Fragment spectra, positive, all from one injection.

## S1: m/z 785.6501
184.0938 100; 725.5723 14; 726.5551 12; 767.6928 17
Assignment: Best ion formula, uncertain: C45H90N2O6P+. Retention time: 22.0 min.

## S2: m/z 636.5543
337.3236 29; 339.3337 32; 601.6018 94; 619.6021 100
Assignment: Reads as inorganic or metal-containing ion. Retention time: 22.5 min.

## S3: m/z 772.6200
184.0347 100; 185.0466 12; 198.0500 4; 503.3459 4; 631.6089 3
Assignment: Best ion formula, uncertain: C44H87NO7P+. This scan alone may not settle the call. Some main peaks are unassigned, so the spectrum may be mixed. Retention time: 21.8 min.

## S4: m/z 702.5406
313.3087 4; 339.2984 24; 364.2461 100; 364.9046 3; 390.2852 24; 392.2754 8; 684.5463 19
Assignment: Ion formula C39H77NO7P+; adduct and structure open. This scan alone may not settle the call. Retention time: 21.9 min.

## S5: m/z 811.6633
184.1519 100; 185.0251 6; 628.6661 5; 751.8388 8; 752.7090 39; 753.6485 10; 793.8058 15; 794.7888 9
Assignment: Ion formula C47H92N2O6P+; adduct and structure open. This scan alone may not settle the call. Some main peaks are unassigned, so the spectrum may be mixed. Retention time: 22.2 min.

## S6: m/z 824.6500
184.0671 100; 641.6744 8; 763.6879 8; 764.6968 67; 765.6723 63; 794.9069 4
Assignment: Best ion formula, uncertain: C48H91NO7P+. This scan alone may not settle the call. Some main peaks are unassigned, so the spectrum may be mixed. Retention time: 22.7 min.

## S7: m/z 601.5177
93.0695 5 C7H9+; 95.0852 23 C7H11+; 97.1009 7 C7H13+; 107.0853 5 C8H11+; 109.1010 17 C8H13+; 121.1011 13 C9H13+; 123.1167 10 C9H15+; 135.1167 12 C10H15+; 137.1324 6 C10H17+; 149.1325 8 C11H17+
163.1481 5 C12H19+; 245.2262 5 C18H29+; 247.2418 4 C18H31+; 263.2367 15 C18H31O+; 265.2523 8 C18H33O+; 527.4821 10 C36H63O2+; 545.4925 15 C36H65O3+; 601.5184 100 precursor
Assignment: Best ion formula, uncertain: C39H69O4+. Retention time: 22.5 min.

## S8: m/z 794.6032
184.0482 100; 526.3439 10; 734.5870 15; 735.5931 26 C44H82NO5P+•
Assignment: Ion C46H85NO7P+, likely [M+H]+ of C46H84NO7P; structure open. Class: Glycerophospholipids. This scan alone may not settle the call. Retention time: 21.7 min.

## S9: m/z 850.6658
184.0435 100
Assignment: A weak lead: PC 42:3, C50H94NO8P, [M+H-H2O]+. This scan alone may not settle the call. Retention time: 22.9 min.

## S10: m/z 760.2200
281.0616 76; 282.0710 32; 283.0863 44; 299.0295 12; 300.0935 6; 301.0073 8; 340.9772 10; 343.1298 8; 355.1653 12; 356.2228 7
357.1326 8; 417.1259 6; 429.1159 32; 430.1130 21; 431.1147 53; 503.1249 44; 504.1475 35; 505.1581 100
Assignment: Reads as siloxane background ion. This scan alone may not settle the call. Retention time: 22.9 min.

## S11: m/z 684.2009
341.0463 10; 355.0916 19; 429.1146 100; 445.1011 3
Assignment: Reads as siloxane background ion. This scan alone may not settle the call. Retention time: 21.8 min.

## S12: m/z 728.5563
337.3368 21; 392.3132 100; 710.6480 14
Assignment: Best ion formula, uncertain: C41H79NO7P+. This scan alone may not settle the call. Retention time: 22.1 min.

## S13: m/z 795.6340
146.9818 18 C2H5NaO4P+; 572.5760 3; 612.5684 100; 613.5725 30; 736.5615 34 C41H80NNaO6P+; 737.5649 11
Assignment: Ion C44H89N2NaO6P+, likely [M+Na]+ of C44H89N2O6P; structure open. Retention time: 22.7 min.

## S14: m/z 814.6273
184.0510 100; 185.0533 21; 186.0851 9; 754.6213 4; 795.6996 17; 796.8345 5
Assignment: Likely the lipid PC 38:2 (C46H88NO8P, [M+H]+). This scan alone may not settle the call. Retention time: 22.2 min.

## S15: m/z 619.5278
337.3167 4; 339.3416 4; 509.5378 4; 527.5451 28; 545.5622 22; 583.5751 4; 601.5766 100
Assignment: Reads as inorganic or metal-containing ion. Retention time: 22.6 min.

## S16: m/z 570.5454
93.0696 3 C7H9+; 95.0852 23 C7H11+; 96.0915 3; 97.1012 6 C7H13+; 107.0853 3 C8H11+; 109.1010 15 C8H13+; 111.1170 4 C8H15+; 121.1011 11 C9H13+; 123.1167 8 C9H15+; 135.1167 12 C10H15+
137.1325 4 C10H17+; 149.1324 6 C11H17+; 151.1480 2 C11H19+; 207.2106 2 C15H27+; 225.2212 15 C15H29O+; 254.2859 8; 272.2962 15; 570.5466 100 precursor
Assignment: Best ion formula, uncertain: C35H72NO4+. This scan alone may not settle the call. Retention time: 22.7 min.

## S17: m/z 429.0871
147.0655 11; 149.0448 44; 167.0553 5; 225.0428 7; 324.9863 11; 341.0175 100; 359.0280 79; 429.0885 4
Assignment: Reads as siloxane background ion. Retention time: 21.8 min.

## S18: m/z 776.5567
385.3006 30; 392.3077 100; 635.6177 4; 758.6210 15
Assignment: Ion formula C45H79NO7P+; adduct and structure open. Class: Glycerophospholipids. This scan alone may not settle the call. Retention time: 21.5 min.

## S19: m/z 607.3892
439.2022 24 C26H32O4P+; 495.2649 100 C30H40O4P+; 551.3280 26 C34H48O4P+
Assignment: Ion C38H56O4P+, likely [M+H]+ of C38H55O4P; structure open. Class: Organic phosphoric acids and derivatives. Retention time: 21.3 min.
Structure candidates for C38H55O4P [M+H]+, most likely first: 0.16 CC(C)(C)c1ccc(OP(=O)(Oc2ccc(C(C)(C)C)cc2C(C)(C)C)Oc2ccc(C(C)(C)C)cc2C(C)(C)C)cc1 (in silico); 0.04 (2-tert-butylphenyl) bis(2,4-ditert-butylphenyl) phosphate, CC(C)(C)c1ccc(OP(=O)(Oc2ccccc2C(C)(C)C)Oc2ccc(C(C)(C)C)cc2C(C)(C)C)c(C(C)(C)C)c1; 0.80 not listed

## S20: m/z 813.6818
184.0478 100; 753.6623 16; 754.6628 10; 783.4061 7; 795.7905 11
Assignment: Ion formula C47H94N2O6P+; adduct and structure open. This scan alone may not settle the call. Retention time: 22.7 min.

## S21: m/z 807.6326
146.9818 11 C2H5NaO4P+; 624.5681 100; 625.5731 4; 748.5611 38 C42H80NNaO6P+; 807.6348 4 precursor
Assignment: A weak lead: SM 40:2;O2, C45H89N2O6P, [M+Na]+. Retention time: 22.3 min.

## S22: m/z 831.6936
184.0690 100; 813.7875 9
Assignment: Best ion formula, uncertain: C47H96N2O7P+. This scan alone may not settle the call. Retention time: 22.6 min.

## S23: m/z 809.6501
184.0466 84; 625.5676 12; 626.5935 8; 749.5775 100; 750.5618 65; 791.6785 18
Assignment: Best ion formula, uncertain: C47H90N2O6P+. This scan alone may not settle the call. Retention time: 21.2 min.

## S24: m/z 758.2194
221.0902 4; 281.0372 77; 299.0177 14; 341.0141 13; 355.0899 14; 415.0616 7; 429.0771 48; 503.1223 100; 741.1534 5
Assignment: Reads as siloxane background ion. This scan alone may not settle the call. Retention time: 22.9 min.

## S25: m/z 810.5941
146.9818 100 C2H5NaO4P+; 184.0732 57; 467.2531 6 C23H41NaO6P+; 605.5501 46 C39H73O4+; 606.5540 13; 627.5310 71 C39H72NaO4+; 628.5357 21; 751.5231 23 C41H77NaO8P+; 752.5292 8; 810.5986 10 precursor
Assignment: Best ion formula, uncertain: C44H86NNaO8P+. This scan alone may not settle the call. Retention time: 22.1 min.

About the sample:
Organism or sample type: Homo sapiens
Instrument: LTQ Velos ETD
Study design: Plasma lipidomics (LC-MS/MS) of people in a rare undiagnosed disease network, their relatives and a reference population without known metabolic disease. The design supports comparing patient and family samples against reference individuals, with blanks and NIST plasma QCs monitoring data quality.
This injection: clinical group: reference population, no known metabolic disease; method: LC-MS/MS lipidomics positive mode; material: blood plasma
Title: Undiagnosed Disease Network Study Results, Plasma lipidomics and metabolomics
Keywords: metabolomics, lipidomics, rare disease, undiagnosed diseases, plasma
